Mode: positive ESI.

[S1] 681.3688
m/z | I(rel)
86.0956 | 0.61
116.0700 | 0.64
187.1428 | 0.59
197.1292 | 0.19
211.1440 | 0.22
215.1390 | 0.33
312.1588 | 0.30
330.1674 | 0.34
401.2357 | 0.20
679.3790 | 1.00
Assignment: By mass alone: 116.0700 C5H10NO2+, 86.0956 C5H12N+. Formula: undetermined. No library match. RT = 178 s

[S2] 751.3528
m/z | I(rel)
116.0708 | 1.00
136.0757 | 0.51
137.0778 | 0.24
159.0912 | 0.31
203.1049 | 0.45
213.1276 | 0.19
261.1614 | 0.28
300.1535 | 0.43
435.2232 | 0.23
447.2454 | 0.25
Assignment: By mass alone: 159.0912 C10H11N2+, 136.0757 C8H10NO+, 116.0708 C5H10NO2+. Formula: undetermined. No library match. RT = 187 s

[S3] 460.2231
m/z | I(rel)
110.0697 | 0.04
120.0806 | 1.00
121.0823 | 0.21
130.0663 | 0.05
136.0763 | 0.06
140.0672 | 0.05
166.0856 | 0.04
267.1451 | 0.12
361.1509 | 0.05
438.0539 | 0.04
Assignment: [M+H]+ of C27H29N3O4; probably NC(Cc1ccccc1)C(=O)NC(Cc1ccccc1)C(=O)NC(Cc1ccccc1)C(=O)O or a near isomer. Likely class: Carboxylic acids and derivatives. RT = 190 s.
Structure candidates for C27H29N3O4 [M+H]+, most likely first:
  NC(Cc1ccccc1)C(=O)NC(Cc1ccccc1)C(=O)NC(Cc1ccccc1)C(=O)O (70%)
  not listed (30%)
Fragment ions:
  267.1451 C14H21NO4+•
  136.0763 C8H10NO+
  120.0806 C8H10N+

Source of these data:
Sample origin: Finegoldia magna
Instrument: maXis
Run details: medium: fecal culture medium with bile salts; method: polar C18 reverse phase, positive ESI, maXis Q-ToF; material: bacterial culture; time: 72 h anaerobic incubation; extract: methanol; strain: Finegoldia magna SY01
Title: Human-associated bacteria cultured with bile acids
